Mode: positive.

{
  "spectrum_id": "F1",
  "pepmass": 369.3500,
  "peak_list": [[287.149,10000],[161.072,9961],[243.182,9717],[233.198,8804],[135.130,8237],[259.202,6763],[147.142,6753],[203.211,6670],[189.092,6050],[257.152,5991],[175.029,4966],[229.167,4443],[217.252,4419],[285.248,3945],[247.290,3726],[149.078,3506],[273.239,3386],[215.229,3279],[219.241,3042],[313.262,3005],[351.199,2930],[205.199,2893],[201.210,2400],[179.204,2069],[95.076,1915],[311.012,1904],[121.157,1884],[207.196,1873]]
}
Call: Ion formula C27H45+; adduct and structure open. This scan alone may not settle the call. Some main peaks are unassigned, so the spectrum may be mixed. Retention 1.0 min.

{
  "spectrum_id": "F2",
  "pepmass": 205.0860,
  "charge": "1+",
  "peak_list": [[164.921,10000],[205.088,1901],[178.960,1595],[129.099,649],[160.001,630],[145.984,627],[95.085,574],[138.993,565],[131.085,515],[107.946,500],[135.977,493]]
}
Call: Reads as inorganic or metal-containing ion. This scan alone may not settle the call. Retention 1.0 min.

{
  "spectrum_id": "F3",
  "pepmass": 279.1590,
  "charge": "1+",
  "peak_list": [[149.023,10000,"C8H5O3+ loss of C8H18O"],[220.971,2142],[262.179,815],[252.928,665],[196.929,663],[95.085,576,"C7H11+ loss of C9H12O4"],[261.218,509],[218.933,491],[158.901,464],[121.101,447,"C9H13+ loss of C7H10O4"],[113.139,390],[151.070,342],[167.815,332]]
}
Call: C16H23O4+; most likely C16H22O4 as [M+H]+. No structure assigned. Retention 1.1 min.
Candidates for C16H22O4 [M+H]+, with the chance of each: Dibutyl phthalate, CCCCOC(=O)c1ccccc1C(=O)OCCCC: 0.30; Diisobutyl phthalate, CC(C)COC(=O)c1ccccc1C(=O)OCC(C)C: 0.11; MEHP, CCCCC(CC)COC(=O)c1ccccc1C(=O)O: 0.08; Octyl hydrogen phthalate, CCCCCCCCOC(=O)c1ccccc1C(=O)O: 0.05; not listed: 0.46

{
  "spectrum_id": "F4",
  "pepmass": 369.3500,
  "peak_list": [[369.352,10000,"C27H45+ precursor"],[128.954,2837],[161.133,863,"C12H17+"],[147.117,701,"C11H15+"],[135.117,659,"C10H15+"],[233.227,375,"C17H29+ loss of C10H16"],[243.211,369,"C18H27+ loss of C9H18"],[175.148,369,"C13H19+ loss of C14H26"],[257.227,363,"C19H29+ loss of C8H16"],[215.179,338,"C16H23+ loss of C11H22"],[286.943,334],[189.164,327,"C14H21+ loss of C13H24"],[259.242,326,"C19H31+ loss of C8H14"],[149.133,298,"C11H17+"],[109.101,292,"C8H13+"],[203.179,277,"C15H23+ loss of C12H22"],[287.273,271,"C21H35+ loss of C6H10"],[95.085,225,"C7H11+"],[247.243,208,"C18H31+ loss of C9H14"],[260.880,199],[273.259,191,"C20H33+ loss of C7H12"],[229.195,174,"C17H25+ loss of C10H20"],[163.148,170,"C12H19+"],[123.117,158,"C9H15+"],[111.117,154,"C8H15+"],[219.212,152],[121.101,129,"C9H13+"],[97.101,120,"C7H13+"]]
}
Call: Tentatively Cholesterol, CC(C)CCCC(C)C1CCC2C3CC=C4CC(O)CCC4(C)C3CCC12C (C27H46O, [M+H-H2O]+). Retention 1.1 min.
Candidates for C27H46O [M+H-H2O]+, with the chance of each: Cholesterol, CC(C)CCCC(C)C1CCC2C3CC=C4CC(O)CCC4(C)C3CCC12C: 0.59; not listed: 0.41

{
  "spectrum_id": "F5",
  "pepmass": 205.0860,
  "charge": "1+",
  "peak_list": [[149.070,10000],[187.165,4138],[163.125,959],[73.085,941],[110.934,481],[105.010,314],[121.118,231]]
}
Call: Tentative composition C12H13O3+. This scan alone may not settle the call. Some main peaks are unassigned, so the spectrum may be mixed. Retention 1.2 min.

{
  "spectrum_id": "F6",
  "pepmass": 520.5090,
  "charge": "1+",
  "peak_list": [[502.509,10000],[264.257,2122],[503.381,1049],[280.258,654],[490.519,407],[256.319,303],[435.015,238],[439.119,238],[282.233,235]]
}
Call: Ion formula C34H66NO2+; adduct and structure open. This scan alone may not settle the call. Some main peaks are unassigned, so the spectrum may be mixed. Retention 1.3 min.

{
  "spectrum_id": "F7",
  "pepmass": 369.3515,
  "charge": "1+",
  "peak_list": [[369.351,10000,"C27H45+ precursor"],[128.954,4338],[161.133,1492,"C12H17+"],[147.117,1464,"C11H15+"],[135.117,1005,"C10H15+"],[243.211,659,"C18H27+ loss of C9H18"],[149.133,589,"C11H17+"],[175.148,588,"C13H19+ loss of C14H26"],[257.226,575,"C19H29+ loss of C8H16"],[109.101,572,"C8H13+"],[259.242,566,"C19H31+ loss of C8H14"],[215.179,488,"C16H23+ loss of C11H22"],[189.164,480,"C14H21+ loss of C13H24"],[203.179,470,"C15H23+ loss of C12H22"],[287.273,462,"C21H35+ loss of C6H10"],[233.227,423,"C17H29+ loss of C10H16"],[95.085,392,"C7H11+"],[123.117,337,"C9H15+"],[163.148,301,"C12H19+"],[247.242,293,"C18H31+ loss of C9H14"],[229.196,292,"C17H25+ loss of C10H20"],[121.101,289,"C9H13+"],[273.259,288,"C20H33+ loss of C7H12"],[219.211,282,"C16H27+ loss of C11H18"],[260.880,261],[205.196,236,"C15H25+ loss of C12H20"],[133.102,215,"C10H13+"],[202.921,210]]
}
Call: Tentatively Cholesterol, CC(C)CCCC(C)C1CCC2C3CC=C4CC(O)CCC4(C)C3CCC12C (C27H46O, [M+H-H2O]+). Likely class: Steroids and steroid derivatives. Retention 1.4 min.
Candidates for C27H46O [M+H-H2O]+, with the chance of each: Cholesterol, CC(C)CCCC(C)C1CCC2C3CC=C4CC(O)CCC4(C)C3CCC12C: 0.59; not listed: 0.41

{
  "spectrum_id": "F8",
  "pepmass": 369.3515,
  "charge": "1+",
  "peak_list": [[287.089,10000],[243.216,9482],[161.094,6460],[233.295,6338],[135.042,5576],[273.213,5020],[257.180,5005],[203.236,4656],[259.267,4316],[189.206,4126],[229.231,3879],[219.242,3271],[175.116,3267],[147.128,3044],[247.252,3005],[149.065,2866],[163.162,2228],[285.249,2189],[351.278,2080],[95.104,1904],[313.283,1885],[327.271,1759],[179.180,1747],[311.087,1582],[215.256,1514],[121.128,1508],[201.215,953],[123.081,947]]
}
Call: Ion formula C27H45+; adduct and structure open. This scan alone may not settle the call. Some main peaks are unassigned, so the spectrum may be mixed. Retention 1.4 min.

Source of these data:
Organism or sample type: Homo sapiens
MS platform: LTQ Velos ETD
Sample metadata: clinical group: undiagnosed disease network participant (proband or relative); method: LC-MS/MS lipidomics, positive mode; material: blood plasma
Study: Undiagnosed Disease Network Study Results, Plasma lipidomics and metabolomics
